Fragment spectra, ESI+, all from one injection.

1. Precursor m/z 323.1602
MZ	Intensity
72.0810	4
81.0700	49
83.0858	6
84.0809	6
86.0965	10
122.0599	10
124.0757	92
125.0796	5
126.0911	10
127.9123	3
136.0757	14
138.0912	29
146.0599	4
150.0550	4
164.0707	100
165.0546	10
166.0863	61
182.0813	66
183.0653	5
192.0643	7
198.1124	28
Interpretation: Best ion formula, uncertain: C16H23N2O5+. The call may need more than this one scan. Confidence 0.64. RT = 2.7 min.
Peaks:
m/z 198.1124 C10H16NO3+ loss of C6H7NO2
m/z 183.0653 C9H11O4+ loss of C7H12N2O
m/z 182.0813 C9H12NO3+ loss of C7H11NO2
m/z 166.0863 C9H12NO2+ loss of C7H11NO3
m/z 165.0546 C9H9O3+ loss of C7H14N2O2
m/z 164.0707 C9H10NO2+ loss of C7H13NO3
m/z 150.0550 C8H8NO2+ loss of C8H15NO3
m/z 146.0599 C9H8NO+ loss of C7H15NO4
m/z 138.0912 C8H12NO+ loss of C8H11NO4
m/z 136.0757 C8H10NO+ loss of C8H13NO4
m/z 126.0911 C7H12NO+ loss of C9H11NO4
m/z 124.0757 C7H10NO+ loss of C9H13NO4
m/z 122.0599 C7H8NO+
m/z 86.0965 C5H12N+
m/z 84.0809 C5H10N+
m/z 83.0858 C6H11+
m/z 81.0700 C6H9+
m/z 72.0810 C4H10N+

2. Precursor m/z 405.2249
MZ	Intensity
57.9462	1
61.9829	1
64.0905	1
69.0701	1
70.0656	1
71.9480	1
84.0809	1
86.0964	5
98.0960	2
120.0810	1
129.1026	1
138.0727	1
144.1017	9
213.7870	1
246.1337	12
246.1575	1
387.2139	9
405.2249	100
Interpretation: C18H33N2O8+; most likely C18H32N2O8 as [M+H]+. No structure assigned. Class: Carboxylic acids and derivatives. Confidence 0.74. RT = 2.7 min.
Peaks:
m/z 405.2249 precursor
m/z 387.2139 C18H31N2O7+ loss of H2O
m/z 246.1337 C11H20NO5+ loss of C7H13NO3
m/z 144.1017 C7H14NO2+
m/z 129.1026 C6H13N2O+
m/z 120.0810 C8H10N+
m/z 98.0960 C6H12N+
m/z 86.0964 C5H12N+
m/z 84.0809 C5H10N+
m/z 70.0656 C4H8N+
m/z 69.0701 C5H9+

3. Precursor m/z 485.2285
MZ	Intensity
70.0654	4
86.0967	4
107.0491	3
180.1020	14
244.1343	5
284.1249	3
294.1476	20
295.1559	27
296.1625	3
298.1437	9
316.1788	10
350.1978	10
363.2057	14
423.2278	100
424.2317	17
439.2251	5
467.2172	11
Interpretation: Ranked ion formulas (unconfirmed): C26H33N2O7+ 0.76. The first would be C26H32N2O7 as [M+H]+. Under C26H33N2O7+: peaks explained: 467.2172 C26H31N2O6+, 423.2278 C25H31N2O4+, 363.2057 C23H27N2O2+, 350.1978 C19H28NO5+, 298.1437 C18H20NO3+, 294.1476 C19H20NO2+, 244.1343 C15H18NO2+, 180.1020 C10H14NO2+. Mass differences fit H2O to 467.2172. RT = 2.7 min

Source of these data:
Source: Rattus norvegicus
Acquired on: maXis
Preparation in this study: Fecal pellets (50 mg) extracted in 50% MeOH with bead homogenization, lyophilized and resuspended. Kinetex C18 UHPLC with a water/acetonitrile formic acid gradient, positive ESI, data-dependent MS/MS.
Material: feces
Method: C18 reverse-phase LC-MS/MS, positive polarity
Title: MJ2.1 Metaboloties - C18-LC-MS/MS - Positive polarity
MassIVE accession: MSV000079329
